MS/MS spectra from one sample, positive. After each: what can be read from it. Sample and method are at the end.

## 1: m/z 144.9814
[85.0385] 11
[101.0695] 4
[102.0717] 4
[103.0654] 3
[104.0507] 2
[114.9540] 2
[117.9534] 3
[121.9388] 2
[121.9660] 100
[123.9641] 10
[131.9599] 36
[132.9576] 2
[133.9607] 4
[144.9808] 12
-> Reads as inorganic or metal-containing ion. Observed at 543 s.

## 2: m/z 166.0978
[83.0430] 5
[83.0592] 25 [C4H7N2+ (loss of C4H5NO)]
[84.0432] 9 [C4H6NO+ (loss of C4H6N2)]
[107.0853] 9
[109.0050] 5
[124.0863] 36 [C6H10N3+ (loss of C2H2O)]
[125.0852] 12
[125.1051] 6
[126.1014] 7
[135.9590] 5
[149.0787] 9
[166.0985] 100 [C8H12N3O+ precursor]
-> C8H12N3O+; most likely C8H11N3O as [M+H]+. No structure assigned. A better scan would help confirm this. Observed at 550 s.
Possible structures for C8H11N3O [M+H]+ (probability): N-(2,5-dimethylpyrimidin-4-yl)acetamide, CC(=O)Nc1nc(C)ncc1C (in silico) 6% | CC(=O)Nc1cnc(C)nc1C (in silico) 3% | CC(=O)Nc1nc(C)cnc1C (in silico) 3% | not listed 88%

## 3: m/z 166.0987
[83.0601] 6 [C4H7N2+ (loss of C4H5NO)]
[85.0249] 6
[98.0598] 6 [C5H8NO+ (loss of C3H4N2)]
[107.0582] 13
[109.0758] 14 [C6H9N2+ (loss of C2H3NO)]
[124.0869] 100 [C6H10N3+ (loss of C2H2O)]
[125.0527] 9
[125.0852] 21
[126.0737] 6
[149.0892] 12
[166.0979] 66 [C8H12N3O+ precursor]
-> C8H12N3O+; most likely C8H11N3O as [M+H]+. No structure assigned. A better scan would help confirm this. Observed at 551 s.

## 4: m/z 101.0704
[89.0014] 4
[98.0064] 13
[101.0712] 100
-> Tentative composition C4H9N2O+. A better scan would help confirm this. Observed at 553 s.

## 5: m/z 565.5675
[89.0594] 4
[167.0555] 6
[256.1503] 4
[281.2721] 8
[281.2988] 16
[282.2798] 100 [C18H36NO+]
[283.2817] 25
[299.3104] 36
[300.3068] 9
[309.3299] 18
[310.3116] 86 [C20H40NO+]
[311.3182] 23
[327.3017] 5 [C19H39N2O2+]
[327.3379] 21 [C20H43N2O+]
[328.3344] 6
[354.8829] 4
[463.0664] 4
[565.5681] 58 [C36H73N2O2+ precursor]
-> [M+H]+ of C36H72N2O2; probably N-[2-(hexadecanoylamino)ethyl]octadecanamide, CCCCCCCCCCCCCCCCCC(=O)NCCNC(=O)CCCCCCCCCCCCCCC or a near isomer. Observed at 570 s.
Possible structures for C36H72N2O2 [M+H]+ (probability): N-[2-(hexadecanoylamino)ethyl]octadecanamide, CCCCCCCCCCCCCCCCCC(=O)NCCNC(=O)CCCCCCCCCCCCCCC 71% | not listed 29%

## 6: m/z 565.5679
[115.0772] 3
[147.0645] 2
[169.0455] 2
[200.1696] 3
[281.2965] 21 [C18H37N2+]
[282.2773] 84 [C18H36NO+]
[283.2824] 8
[299.3058] 31 [C18H39N2O+]
[300.3047] 8
[309.2609] 2
[309.3277] 28 [C20H41N2+]
[310.3092] 100 [C20H40NO+]
[310.7888] 3
[311.3163] 18
[327.3370] 48 [C20H43N2O+]
[328.3400] 7
[548.5692] 3
[565.5666] 46 [C36H73N2O2+ precursor]
-> [M+H]+ of C36H72N2O2; probably N-[2-(hexadecanoylamino)ethyl]octadecanamide, CCCCCCCCCCCCCCCCCC(=O)NCCNC(=O)CCCCCCCCCCCCCCC or a near isomer. Observed at 571 s.
Possible structures for C36H72N2O2 [M+H]+ (probability): N-[2-(hexadecanoylamino)ethyl]octadecanamide, CCCCCCCCCCCCCCCCCC(=O)NCCNC(=O)CCCCCCCCCCCCCCC 72% | not listed 28%

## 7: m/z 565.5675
[87.9749] 1
[95.0816] 1
[123.1175] 1
[256.2705] 1
[265.2688] 1
[281.2961] 13 [C18H37N2+]
[282.2798] 100 [C18H36NO+]
[283.2824] 22
[299.2388] 2
[299.3063] 32 [C18H39N2O+]
[300.3074] 7
[309.3261] 16 [C20H41N2+]
[310.3100] 97 [C20H40NO+]
[311.3151] 21
[327.3352] 42 [C20H43N2O+]
[328.3377] 6
[547.5646] 2
[565.5679] 55 [C36H73N2O2+ precursor]
-> [M+H]+ of C36H72N2O2; probably N-[2-(hexadecanoylamino)ethyl]octadecanamide, CCCCCCCCCCCCCCCCCC(=O)NCCNC(=O)CCCCCCCCCCCCCCC or a near isomer. Class: Fatty Acyls. Observed at 572 s.
Possible structures for C36H72N2O2 [M+H]+ (probability): N-[2-(hexadecanoylamino)ethyl]octadecanamide, CCCCCCCCCCCCCCCCCC(=O)NCCNC(=O)CCCCCCCCCCCCCCC 73% | not listed 27%

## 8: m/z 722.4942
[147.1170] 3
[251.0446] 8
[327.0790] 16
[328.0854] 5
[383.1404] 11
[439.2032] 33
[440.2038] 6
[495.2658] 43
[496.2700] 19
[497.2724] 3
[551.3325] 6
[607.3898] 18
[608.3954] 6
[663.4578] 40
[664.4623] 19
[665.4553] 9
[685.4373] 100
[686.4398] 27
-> Tentative composition C44H69NO5P+. Observed at 573 s.

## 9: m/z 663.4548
[101.0693] 17
[251.0440] 34
[307.1088] 13
[327.0759] 77 [C18H16O4P+]
[328.0818] 20
[383.1429] 56
[384.1485] 12
[439.1464] 8
[439.2026] 100 [C26H32O4P+]
[440.2072] 48
[495.2640] 76 [C30H40O4P+ (loss of C12H24)]
[496.2632] 28
[551.3387] 38
[552.3387] 16 [C34H49O4P+•]
[607.3875] 77 [C38H56O4P+ (loss of C4H8)]
[608.3970] 42 [C38H57O4P+•]
[609.4148] 8
[663.4532] 93 [C42H64O4P+ precursor]
-> Ion formula C42H64O4P+; adduct and structure open. A better scan would help confirm this. Observed at 573 s.

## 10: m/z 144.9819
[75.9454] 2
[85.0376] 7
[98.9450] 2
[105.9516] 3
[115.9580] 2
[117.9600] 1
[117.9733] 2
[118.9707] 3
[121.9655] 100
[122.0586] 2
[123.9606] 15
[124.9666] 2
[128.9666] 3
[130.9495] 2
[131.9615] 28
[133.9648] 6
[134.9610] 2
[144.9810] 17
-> Reads as inorganic or metal-containing ion. Observed at 574 s.

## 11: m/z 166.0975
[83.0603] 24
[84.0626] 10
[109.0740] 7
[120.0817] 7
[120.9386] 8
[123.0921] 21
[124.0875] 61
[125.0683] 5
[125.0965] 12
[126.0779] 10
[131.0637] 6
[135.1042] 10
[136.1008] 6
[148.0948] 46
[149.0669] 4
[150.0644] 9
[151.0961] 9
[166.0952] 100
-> Precursor loses C2H2O to 124.0875, HNCO to 123.0921. Fragments with one fitting formula: 125.0965 C8H13O+, 123.0921 C7H11N2+, 83.0603 C4H7N2+. Observed at 580 s.

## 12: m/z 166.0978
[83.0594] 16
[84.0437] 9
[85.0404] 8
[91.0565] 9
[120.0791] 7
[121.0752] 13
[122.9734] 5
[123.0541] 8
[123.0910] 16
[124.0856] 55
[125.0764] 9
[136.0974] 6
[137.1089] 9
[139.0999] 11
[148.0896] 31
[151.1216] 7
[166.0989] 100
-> Precursor loses HNCO to 123.0910, CH3NO to 121.0752. Fragments with one fitting formula: 123.0910 C7H11N2+, 121.0752 C7H9N2+, 85.0404 C3H5N2O+, 84.0437 C4H6NO+. Observed at 580 s.

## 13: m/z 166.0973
[80.9421] 6
[83.0603] 21 [C4H7N2+ (loss of C4H5NO)]
[84.0409] 7
[86.0315] 8
[93.0523] 8
[107.0580] 11
[109.0344] 6
[121.0499] 6
[123.0816] 7
[124.0460] 8
[124.0870] 81 [C6H10N3+ (loss of C2H2O)]
[125.0866] 18
[136.1165] 5
[147.0969] 5
[148.0847] 15
[149.0604] 5
[150.1264] 8
[166.0976] 100 [C8H12N3O+ precursor]
-> C8H12N3O+; most likely C8H11N3O as [M+H]+. No structure assigned. A better scan would help confirm this. Observed at 581 s.
Possible structures for C8H11N3O [M+H]+ (probability): N-(2,5-dimethylpyrimidin-4-yl)acetamide, CC(=O)Nc1nc(C)ncc1C (in silico) 7% | CC(=O)Nc1cnc(C)nc1C (in silico) 3% | CC(=O)Nc1nc(C)cnc1C (in silico) 3% | not listed 87%

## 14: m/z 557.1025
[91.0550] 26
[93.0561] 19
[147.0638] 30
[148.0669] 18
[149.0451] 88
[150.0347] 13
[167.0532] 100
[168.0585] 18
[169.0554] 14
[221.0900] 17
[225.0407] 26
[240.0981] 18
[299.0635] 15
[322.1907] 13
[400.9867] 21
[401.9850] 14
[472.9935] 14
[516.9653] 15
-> Reads as siloxane background ion. A better scan would help confirm this. Observed at 582 s.

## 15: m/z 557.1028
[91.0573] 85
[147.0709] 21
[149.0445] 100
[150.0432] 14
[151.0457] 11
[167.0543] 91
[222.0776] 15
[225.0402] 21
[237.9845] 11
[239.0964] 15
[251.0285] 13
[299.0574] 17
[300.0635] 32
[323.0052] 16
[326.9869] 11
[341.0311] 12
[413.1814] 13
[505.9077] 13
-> Reads as siloxane background ion. A better scan would help confirm this. Observed at 583 s.

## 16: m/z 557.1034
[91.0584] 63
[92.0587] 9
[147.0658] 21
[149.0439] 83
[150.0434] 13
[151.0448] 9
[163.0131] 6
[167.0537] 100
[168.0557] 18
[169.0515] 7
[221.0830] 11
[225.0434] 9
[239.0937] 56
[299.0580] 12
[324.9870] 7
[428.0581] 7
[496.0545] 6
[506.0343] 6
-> Reads as siloxane background ion. Observed at 585 s.

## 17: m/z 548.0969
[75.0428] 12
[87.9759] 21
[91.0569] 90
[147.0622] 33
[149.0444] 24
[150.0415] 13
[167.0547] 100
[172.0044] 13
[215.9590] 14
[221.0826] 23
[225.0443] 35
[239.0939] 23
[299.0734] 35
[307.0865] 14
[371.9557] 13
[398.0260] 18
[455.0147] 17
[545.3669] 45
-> Fragments with one fitting formula: 75.0428 C3H7O2+. Observed at 586 s.

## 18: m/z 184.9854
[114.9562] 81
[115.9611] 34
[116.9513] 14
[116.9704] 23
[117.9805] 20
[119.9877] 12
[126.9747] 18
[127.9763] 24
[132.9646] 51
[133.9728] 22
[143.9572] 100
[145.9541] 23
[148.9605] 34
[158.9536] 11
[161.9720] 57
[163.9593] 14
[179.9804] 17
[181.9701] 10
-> Reads as inorganic or metal-containing ion. Observed at 587 s.

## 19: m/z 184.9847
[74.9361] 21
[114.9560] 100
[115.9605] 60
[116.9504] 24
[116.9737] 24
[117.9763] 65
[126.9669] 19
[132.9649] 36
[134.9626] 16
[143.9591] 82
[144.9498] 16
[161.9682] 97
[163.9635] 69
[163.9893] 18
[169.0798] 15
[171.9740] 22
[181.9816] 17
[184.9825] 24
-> Reads as inorganic or metal-containing ion. Observed at 589 s.

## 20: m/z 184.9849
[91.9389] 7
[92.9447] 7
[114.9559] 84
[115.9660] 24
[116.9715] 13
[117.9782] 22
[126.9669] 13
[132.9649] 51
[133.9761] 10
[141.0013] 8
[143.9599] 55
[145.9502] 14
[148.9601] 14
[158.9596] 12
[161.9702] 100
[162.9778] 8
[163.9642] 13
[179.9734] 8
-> Reads as inorganic or metal-containing ion. Observed at 590 s.

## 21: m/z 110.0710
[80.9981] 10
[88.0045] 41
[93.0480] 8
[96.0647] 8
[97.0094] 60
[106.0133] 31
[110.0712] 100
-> C5H8N3+; most likely C5H7N3 as [M+H]+. No structure assigned. Observed at 591 s.

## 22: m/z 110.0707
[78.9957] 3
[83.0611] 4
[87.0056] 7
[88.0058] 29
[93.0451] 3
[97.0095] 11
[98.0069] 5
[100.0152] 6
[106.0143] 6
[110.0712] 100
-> C5H8N3+; most likely C5H7N3 as [M+H]+. No structure assigned. Observed at 593 s.

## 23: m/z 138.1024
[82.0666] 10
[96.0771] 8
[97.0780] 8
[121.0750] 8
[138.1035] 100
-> Tentative composition C7H12N3+. A better scan would help confirm this. Observed at 596 s.

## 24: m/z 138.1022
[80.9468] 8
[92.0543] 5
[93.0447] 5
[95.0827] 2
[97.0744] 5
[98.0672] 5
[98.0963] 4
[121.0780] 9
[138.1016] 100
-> Tentative composition C7H12N3+. Observed at 597 s.

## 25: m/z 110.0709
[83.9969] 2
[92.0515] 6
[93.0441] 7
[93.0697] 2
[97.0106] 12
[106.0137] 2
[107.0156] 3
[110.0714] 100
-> Ion formula C5H8N3+; adduct and structure open. A better scan would help confirm this. Observed at 598 s.

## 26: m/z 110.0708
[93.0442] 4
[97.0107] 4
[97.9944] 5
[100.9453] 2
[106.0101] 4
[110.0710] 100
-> C5H8N3+; most likely C5H7N3 as [M+H]+. No structure assigned. Observed at 599 s.

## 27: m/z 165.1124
[83.0590] 9 [C4H7N2+ (loss of C4H6N2)]
[96.9216] 2
[107.0610] 4 [C6H7N2+ (loss of C2H6N2)]
[108.0906] 3
[109.0193] 1
[109.0421] 3
[110.0607] 2
[118.9636] 3
[123.0674] 6 [C5H7N4+ (loss of C3H6)]
[123.0942] 5
[124.0860] 16 [C6H10N3+ (loss of C2H3N)]
[125.0775] 8
[136.0282] 2
[142.9668] 1
[147.0883] 2
[148.0874] 33 [C8H10N3+ (loss of NH3)]
[149.0893] 4
[165.1121] 100 [C8H13N4+ precursor]
-> Tentative composition C8H13N4+. A better scan would help confirm this. Observed at 600 s.

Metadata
Source given for the study: Homo sapiens
Acquired on: maXis
Run details: material: culture supernatant; extract: SPE, 100% methanol elution; medium: tryptic soy broth; setting: anaerobic; method: C18 reverse phase, positive ESI, maXis Impact HD; strain: Lactobacillus jensenii EX849587VC06
Title: HMP cultures full set
